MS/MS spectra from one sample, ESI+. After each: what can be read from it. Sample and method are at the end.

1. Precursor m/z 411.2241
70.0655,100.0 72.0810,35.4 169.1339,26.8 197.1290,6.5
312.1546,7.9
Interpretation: Best ion formula, uncertain: C19H31N4O6+. tR 0.6 min.
Fragment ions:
  312.1546 C14H22N3O5+
  197.1290 C10H17N2O2+
  169.1339 C9H17N2O+
  72.0810 C4H10N+
  70.0655 C4H8N+

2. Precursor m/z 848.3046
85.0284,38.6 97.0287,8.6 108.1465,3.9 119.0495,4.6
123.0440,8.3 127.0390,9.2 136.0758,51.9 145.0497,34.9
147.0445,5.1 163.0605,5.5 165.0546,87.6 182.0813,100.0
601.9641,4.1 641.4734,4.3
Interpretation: Low-mass fragments fit 163.0605 C6H11O5+, 145.0497 C6H9O4+, 136.0758 C8H10NO+, 127.0390 C6H7O3+, 123.0440 C7H7O2+, 97.0287 C5H5O2+, 85.0284 C4H5O2+. Commonly read as 136.0758 (tyrosine immonium), though other structures fit. tR 0.4 min.

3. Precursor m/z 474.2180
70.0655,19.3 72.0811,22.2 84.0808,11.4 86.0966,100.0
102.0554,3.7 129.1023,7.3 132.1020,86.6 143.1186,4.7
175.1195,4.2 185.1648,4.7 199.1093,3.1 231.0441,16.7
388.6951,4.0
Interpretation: Best ion formula, uncertain: C19H32N5O9+. This ion alone may not settle the call. tR 0.4 min.
Fragment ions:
  185.1648 C10H21N2O+
  175.1195 C6H15N4O2+
  143.1186 C7H15N2O+
  132.1020 C6H14NO2+
  129.1023 C6H13N2O+
  86.0966 C5H12N+
  84.0808 C5H10N+
  72.0811 C4H10N+
  70.0655 C4H8N+

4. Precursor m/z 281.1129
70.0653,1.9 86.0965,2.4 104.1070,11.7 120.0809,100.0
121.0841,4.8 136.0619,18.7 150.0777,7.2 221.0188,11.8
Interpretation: [M+H]+ of C13H16N2O5; a weak lead is H-phe-asp-oh, NC(Cc1ccccc1)C(=O)NC(CC(=O)O)C(=O)O or something close to it. tR 0.5 min.
Fragment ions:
  120.0809 C8H10N+
Chance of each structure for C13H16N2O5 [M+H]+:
  H-phe-asp-oh, NC(Cc1ccccc1)C(=O)NC(CC(=O)O)C(=O)O, p=0.69
  other, p=0.31

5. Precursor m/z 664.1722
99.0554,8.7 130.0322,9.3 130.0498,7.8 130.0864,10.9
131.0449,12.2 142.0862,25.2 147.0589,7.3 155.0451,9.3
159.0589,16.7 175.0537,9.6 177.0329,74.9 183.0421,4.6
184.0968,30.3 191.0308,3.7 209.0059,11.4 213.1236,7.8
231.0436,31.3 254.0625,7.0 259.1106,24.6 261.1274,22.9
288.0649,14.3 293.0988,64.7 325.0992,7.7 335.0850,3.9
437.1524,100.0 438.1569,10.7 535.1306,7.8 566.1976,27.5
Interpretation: Neutral losses: H3PO4 to 566.1976. Low-mass fragments fit 155.0451 C6H7N2O3+, 142.0862 C7H12NO2+, 130.0864 C6H12NO2+, 130.0498 C5H8NO3+, 99.0554 C4H7N2O+. tR 0.5 min.

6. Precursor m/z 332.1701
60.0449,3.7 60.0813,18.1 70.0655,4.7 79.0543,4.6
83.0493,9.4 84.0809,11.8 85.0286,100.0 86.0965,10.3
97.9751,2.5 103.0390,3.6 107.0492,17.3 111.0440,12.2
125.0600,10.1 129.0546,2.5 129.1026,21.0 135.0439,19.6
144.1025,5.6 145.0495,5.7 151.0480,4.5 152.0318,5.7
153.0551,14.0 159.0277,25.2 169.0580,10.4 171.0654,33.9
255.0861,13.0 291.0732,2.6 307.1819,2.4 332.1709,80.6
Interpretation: Tentatively the lipid CAR 8:2;O3 (C15H25NO7, [M+H]+). tR 0.5 min.
Fragment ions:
  332.1709 C15H26NO7+ (precursor)
  255.0861 C12H15O6+
  171.0654 C8H11O4+
  153.0551 C8H9O3+
  145.0495 C6H9O4+
  144.1025 C7H14NO2+
  135.0439 C8H7O2+
  125.0600 C7H9O2+
  111.0440 C6H7O2+
  107.0492 C7H7O+
  86.0965 C5H12N+
  85.0286 C4H5O2+
  84.0809 C5H10N+
  83.0493 C5H7O+
  79.0543 C6H7+
  70.0655 C4H8N+
  60.0813 C3H10N+

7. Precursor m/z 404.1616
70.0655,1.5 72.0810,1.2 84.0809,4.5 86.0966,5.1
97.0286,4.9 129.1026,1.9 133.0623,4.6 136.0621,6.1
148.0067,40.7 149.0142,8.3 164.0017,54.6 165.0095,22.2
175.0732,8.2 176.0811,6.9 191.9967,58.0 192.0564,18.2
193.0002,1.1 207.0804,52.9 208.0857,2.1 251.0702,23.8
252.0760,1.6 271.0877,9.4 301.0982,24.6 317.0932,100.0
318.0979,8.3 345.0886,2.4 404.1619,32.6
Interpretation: Ranked ion formulas (unconfirmed): C18H27N3NaO4S+ (score 0.09, explains 94%). Low-mass fragments fit 136.0621 C5H6N5+, 86.0966 C5H12N+. tR 0.5 min.

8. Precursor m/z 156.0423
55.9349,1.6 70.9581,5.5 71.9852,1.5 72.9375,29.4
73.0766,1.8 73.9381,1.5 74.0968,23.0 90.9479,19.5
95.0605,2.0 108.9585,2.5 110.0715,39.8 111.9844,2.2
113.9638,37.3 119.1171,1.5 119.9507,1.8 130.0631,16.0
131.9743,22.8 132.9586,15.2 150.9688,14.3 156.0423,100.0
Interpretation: Likely inorganic or metal-containing ion. This scan alone may not settle the call. tR 0.6 min.

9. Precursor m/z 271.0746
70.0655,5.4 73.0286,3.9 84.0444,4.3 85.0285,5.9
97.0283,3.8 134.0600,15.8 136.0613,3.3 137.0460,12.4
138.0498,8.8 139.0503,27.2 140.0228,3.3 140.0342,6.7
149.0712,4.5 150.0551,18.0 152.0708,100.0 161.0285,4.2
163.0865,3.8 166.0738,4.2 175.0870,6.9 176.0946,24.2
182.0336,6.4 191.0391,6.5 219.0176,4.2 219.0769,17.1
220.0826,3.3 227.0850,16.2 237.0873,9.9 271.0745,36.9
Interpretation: Best ion formula, uncertain: C11H15N2O4S+. tR 0.4 min.
Fragment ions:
  271.0745 C11H15N2O4S+ (precursor)
  237.0873 C11H13N2O4+
  227.0850 C10H15N2O2S+
  219.0769 C11H11N2O3+
  176.0946 C10H12N2O+•
  175.0870 C10H11N2O+
  152.0708 C8H10NO2+
  150.0551 C8H8NO2+
  149.0712 C8H9N2O+
  140.0342 C6H6NO3+
  139.0503 C6H7N2O2+
  134.0600 C8H8NO+
  85.0285 C4H5O2+
  84.0444 C4H6NO+
  70.0655 C4H8N+
Chance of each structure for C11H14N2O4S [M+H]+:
  Cc1ncc(CO)c(C2NC(C(=O)O)CS2)c1O, p=0.50
  other, p=0.50

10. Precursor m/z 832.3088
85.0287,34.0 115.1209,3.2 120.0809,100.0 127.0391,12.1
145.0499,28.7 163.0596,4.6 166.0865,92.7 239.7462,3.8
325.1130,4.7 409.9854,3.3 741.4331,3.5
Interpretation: Best ion formula, uncertain: C33H54NO23+. tR 0.5 min.
Fragment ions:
  325.1130 C12H21O10+
  166.0865 C9H12NO2+
  163.0596 C6H11O5+
  145.0499 C6H9O4+
  127.0391 C6H7O3+
  120.0809 C8H10N+
  85.0287 C4H5O2+

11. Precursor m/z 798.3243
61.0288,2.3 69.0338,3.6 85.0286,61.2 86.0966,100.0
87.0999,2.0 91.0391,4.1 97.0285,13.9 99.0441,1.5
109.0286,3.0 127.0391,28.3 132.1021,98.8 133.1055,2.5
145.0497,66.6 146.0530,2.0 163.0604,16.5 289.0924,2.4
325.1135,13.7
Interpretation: Best ion formula, uncertain: C30H56NO23+. tR 0.4 min.
Fragment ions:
  325.1135 C12H21O10+
  163.0604 C6H11O5+
  145.0497 C6H9O4+
  132.1021 C6H14NO2+
  127.0391 C6H7O3+
  97.0285 C5H5O2+
  91.0391 C3H7O3+
  86.0966 C5H12N+
  85.0286 C4H5O2+

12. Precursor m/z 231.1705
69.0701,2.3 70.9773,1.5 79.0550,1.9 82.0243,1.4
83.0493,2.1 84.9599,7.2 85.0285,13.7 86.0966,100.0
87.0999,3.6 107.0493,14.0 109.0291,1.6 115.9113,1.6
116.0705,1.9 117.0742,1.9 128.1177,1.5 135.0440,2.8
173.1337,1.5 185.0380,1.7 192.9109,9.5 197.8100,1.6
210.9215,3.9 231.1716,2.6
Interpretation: Best ion formula, uncertain: C11H23N2O3+. tR 0.6 min.
Fragment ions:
  231.1716 C11H23N2O3+ (precursor)
  107.0493 C7H7O+
  86.0966 C5H12N+
  85.0285 C4H5O2+
Chance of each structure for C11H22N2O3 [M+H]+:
  Leucylvaline, CC(C)CC(N)C(=O)NC(C(=O)O)C(C)C, p=0.09
  H-Ile-Val-OH, CCC(C)C(N)C(=O)NC(C(=O)O)C(C)C, p=0.09
  other, p=0.82

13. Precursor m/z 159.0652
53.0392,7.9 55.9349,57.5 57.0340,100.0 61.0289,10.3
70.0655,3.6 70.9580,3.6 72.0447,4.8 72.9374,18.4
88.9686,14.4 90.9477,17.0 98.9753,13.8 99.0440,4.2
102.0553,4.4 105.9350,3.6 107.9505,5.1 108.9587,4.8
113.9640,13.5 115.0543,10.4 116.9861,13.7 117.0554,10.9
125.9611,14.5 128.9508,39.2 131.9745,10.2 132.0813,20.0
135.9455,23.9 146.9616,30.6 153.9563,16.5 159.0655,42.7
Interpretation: Best ion formula, uncertain: C7H11O4+. tR 0.4 min.

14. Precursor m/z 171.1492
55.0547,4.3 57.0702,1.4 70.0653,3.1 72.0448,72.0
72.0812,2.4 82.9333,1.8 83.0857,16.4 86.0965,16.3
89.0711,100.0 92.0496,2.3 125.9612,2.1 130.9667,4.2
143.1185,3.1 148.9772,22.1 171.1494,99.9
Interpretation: C9H19N2O+; most likely C9H18N2O as [M+H]+. No structure assigned. tR 0.6 min.
Fragment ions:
  171.1494 C9H19N2O+ (precursor)
  89.0711 C3H9N2O+
  86.0965 C5H12N+
  83.0857 C6H11+
  72.0448 C3H6NO+
  55.0547 C4H7+
Chance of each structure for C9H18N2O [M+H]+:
  3-Cyclohexyl-1,1-dimethylurea, CN(C)C(=O)NC1CCCCC1, p=0.28
  other, p=0.72

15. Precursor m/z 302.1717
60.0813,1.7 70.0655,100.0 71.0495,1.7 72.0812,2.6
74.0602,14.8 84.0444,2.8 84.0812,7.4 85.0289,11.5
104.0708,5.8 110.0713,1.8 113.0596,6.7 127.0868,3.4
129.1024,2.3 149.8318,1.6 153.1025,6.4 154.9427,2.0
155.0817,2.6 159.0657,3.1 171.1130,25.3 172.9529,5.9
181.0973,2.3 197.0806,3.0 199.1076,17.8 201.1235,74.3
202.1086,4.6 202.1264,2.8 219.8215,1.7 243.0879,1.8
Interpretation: [M+H]+ of C13H23N3O5; a weak lead is Ser-Pro-Val, CC(C)C(NC(=O)C1CCCN1C(=O)C(N)CO)C(=O)O or something close to it. This scan alone may not settle the call. tR 0.5 min.
Fragment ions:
  202.1086 C9H16NO4+
  201.1235 C9H17N2O3+
  199.1076 C9H15N2O3+
  171.1130 C8H15N2O2+
  153.1025 C8H13N2O+
  113.0596 C6H9O2+
  104.0708 C4H10NO2+
  85.0289 C4H5O2+
  84.0812 C5H10N+
  74.0602 C3H8NO+
  70.0655 C4H8N+
Chance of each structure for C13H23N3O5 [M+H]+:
  Ser-Pro-Val, CC(C)C(NC(=O)C1CCCN1C(=O)C(N)CO)C(=O)O, p=0.50
  other, p=0.50

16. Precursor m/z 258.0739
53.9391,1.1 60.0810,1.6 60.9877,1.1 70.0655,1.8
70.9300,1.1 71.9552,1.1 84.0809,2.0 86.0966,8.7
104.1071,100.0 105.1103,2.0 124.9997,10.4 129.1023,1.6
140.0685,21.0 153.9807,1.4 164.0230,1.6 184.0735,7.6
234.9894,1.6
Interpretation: Tentatively pantothenic acid, CC(C)(CO)C(O)C(=O)NCCC(=O)O (C9H17NO5, [M+K]+). This ion alone may not settle the call. tR 0.5 min.
Fragment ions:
  184.0735 C7H15KNO2+
  124.9997 C4H6KO2+
  104.1071 C5H14NO+
  86.0966 C5H12N+

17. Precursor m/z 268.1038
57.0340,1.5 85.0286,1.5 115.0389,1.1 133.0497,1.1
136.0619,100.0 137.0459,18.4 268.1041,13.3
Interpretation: Likely Adenosine, Nc1ncnc2c1ncn2C1OC(CO)C(O)C1O (C10H13N5O4, [M+H]+). tR 0.4 min.
Fragment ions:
  268.1041 C10H14N5O4+ (precursor)
  137.0459 C5H5N4O+
  136.0619 C5H6N5+ protonated adenine
Chance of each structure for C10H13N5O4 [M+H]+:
  Adenosine, Nc1ncnc2c1ncn2C1OC(CO)C(O)C1O, p=0.83
  other, p=0.17

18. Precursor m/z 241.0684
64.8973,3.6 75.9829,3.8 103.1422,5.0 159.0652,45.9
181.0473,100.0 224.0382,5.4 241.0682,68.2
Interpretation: Tentatively triacetin, CC(=O)OCC(COC(C)=O)OC(C)=O (C9H14O6, [M+Na]+). tR 0.6 min.
Fragment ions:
  241.0682 C9H14NaO6+ (precursor)
  181.0473 C7H10NaO4+
  159.0652 C7H11O4+
Chance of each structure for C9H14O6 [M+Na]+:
  triacetin, CC(=O)OCC(COC(C)=O)OC(C)=O, p=0.62
  dimethyl 3-acetyloxypentanedioate, COC(=O)CC(CC(=O)OC)OC(C)=O, p=0.06
  other, p=0.32

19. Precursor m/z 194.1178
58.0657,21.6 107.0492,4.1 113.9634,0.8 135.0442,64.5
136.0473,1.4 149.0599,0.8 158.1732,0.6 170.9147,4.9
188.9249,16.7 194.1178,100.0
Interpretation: [M]+ of C11H16NO2; a weak lead is (4-carboxyphenyl)methyl-trimethylazanium, C[N+](C)(C)Cc1ccc(C(=O)O)cc1 or something close to it. tR 0.6 min.
Fragment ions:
  194.1178 C11H16NO2+ (precursor)
  135.0442 C8H7O2+
  107.0492 C7H7O+
  58.0657 C3H8N+
Chance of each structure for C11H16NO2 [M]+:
  (4-carboxyphenyl)methyl-trimethylazanium, C[N+](C)(C)Cc1ccc(C(=O)O)cc1, p=0.43
  (3-carboxyphenyl)methyl-trimethylazanium, C[N+](C)(C)Cc1cccc(C(=O)O)c1, p=0.03
  other, p=0.54

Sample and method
Source: Mus musculus
MS platform: Q Exactive
Extract: methanol-water (1:1)
Method: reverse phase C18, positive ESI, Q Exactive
Material: liver
Data set: ABX 3D Mouse Plates 1-16
Keywords: 3DMouse
